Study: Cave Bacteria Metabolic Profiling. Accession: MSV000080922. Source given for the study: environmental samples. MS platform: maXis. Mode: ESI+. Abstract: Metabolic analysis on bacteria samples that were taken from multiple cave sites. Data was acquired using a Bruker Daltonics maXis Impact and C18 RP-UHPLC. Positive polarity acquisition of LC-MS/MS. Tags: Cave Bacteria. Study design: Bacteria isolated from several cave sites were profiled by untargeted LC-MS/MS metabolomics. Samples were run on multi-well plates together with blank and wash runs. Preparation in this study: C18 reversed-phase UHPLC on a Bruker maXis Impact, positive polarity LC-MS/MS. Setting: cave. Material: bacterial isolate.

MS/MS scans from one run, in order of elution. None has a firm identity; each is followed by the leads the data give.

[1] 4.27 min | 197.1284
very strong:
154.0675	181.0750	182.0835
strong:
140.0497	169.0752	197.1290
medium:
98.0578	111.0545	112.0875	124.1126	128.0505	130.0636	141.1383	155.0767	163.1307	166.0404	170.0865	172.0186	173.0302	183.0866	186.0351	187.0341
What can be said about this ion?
Ion formula probably C10H17N2O2+. Possibly formed in the source. Some main peaks are unassigned, so the spectrum may be mixed.

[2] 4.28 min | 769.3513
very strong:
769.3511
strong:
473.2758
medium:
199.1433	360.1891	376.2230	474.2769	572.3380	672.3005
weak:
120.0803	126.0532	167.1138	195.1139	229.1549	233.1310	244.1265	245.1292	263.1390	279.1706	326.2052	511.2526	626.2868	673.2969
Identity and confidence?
Likely formula C39H50N6O9 ([M+Na]+, ion C39H50N6NaO9+). Likely class: Polypeptides. This ion alone may not settle the call.

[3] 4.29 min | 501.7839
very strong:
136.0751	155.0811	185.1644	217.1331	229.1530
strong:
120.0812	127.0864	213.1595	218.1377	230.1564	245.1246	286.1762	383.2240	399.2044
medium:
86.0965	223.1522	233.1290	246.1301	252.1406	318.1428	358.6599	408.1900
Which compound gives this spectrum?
Small ions: 86.0965 C5H12N+. Often a marker: 86.0965 (leucine or isoleucine immonium); isomers are possible. Formula: undetermined. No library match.

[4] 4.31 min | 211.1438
very strong:
98.0594 [C5H8NO+]	154.0727
strong:
83.0599 [C4H7N2+]	110.0712	114.0927 [C6H12NO+ loss of C5H7NO]	138.1273 [C9H16N+ loss of C2H3NO2]	155.0801 [C7H11N2O2+ loss of C4H8]	167.0579	183.1497 [C10H19N2O+ loss of CO]	211.1438 [precursor]
medium:
84.9638	94.0535	109.0153	126.1257	127.0872 [C6H11N2O+ loss of C5H8O]	137.0942	153.0636	155.1631	158.0640	167.1631	185.0705	209.1344
Annotation?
Tentatively Cyclo(proline-leucine), CC(C)CC1NC(=O)C2CCCN2C1=O or a related isomer (C11H18N2O2, [M+H]+).
Structure candidates for C11H18N2O2 [M+H]+, most likely first: Cyclo(proline-leucine), CC(C)CC1NC(=O)C2CCCN2C1=O, p=0.58; none of these, p=0.42

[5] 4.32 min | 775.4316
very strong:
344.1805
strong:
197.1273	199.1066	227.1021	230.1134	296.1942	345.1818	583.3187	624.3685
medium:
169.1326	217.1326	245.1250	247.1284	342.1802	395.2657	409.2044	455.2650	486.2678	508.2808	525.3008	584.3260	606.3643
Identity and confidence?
Ion formula probably C40H60N6NaO8+. This ion alone may not settle the call.

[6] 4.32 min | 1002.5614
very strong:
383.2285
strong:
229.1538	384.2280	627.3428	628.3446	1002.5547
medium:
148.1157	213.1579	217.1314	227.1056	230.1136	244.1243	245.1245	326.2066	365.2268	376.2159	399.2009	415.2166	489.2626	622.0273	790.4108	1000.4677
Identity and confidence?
Likely formula C52H75N9O11 ([M+H]+, ion C52H76N9O11+). A better scan would help confirm this.

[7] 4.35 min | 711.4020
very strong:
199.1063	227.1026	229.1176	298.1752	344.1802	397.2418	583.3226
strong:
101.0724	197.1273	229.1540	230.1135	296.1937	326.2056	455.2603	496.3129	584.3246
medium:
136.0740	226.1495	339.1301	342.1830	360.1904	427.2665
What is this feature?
Small ions: 101.0724 C4H9N2O+. Formula: undetermined. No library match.

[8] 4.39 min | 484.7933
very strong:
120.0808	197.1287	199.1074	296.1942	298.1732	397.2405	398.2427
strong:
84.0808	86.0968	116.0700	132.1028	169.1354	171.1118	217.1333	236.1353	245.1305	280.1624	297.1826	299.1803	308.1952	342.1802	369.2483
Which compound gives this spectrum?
Small ions: 169.1354 C9H17N2O+, 116.0700 C5H10NO2+, 86.0968 C5H12N+, 84.0808 C5H10N+. Often a marker: 86.0968 (leucine or isoleucine immonium), 84.0808 (lysine or pipecolate immonium); isomers are possible. Formula: undetermined. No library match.
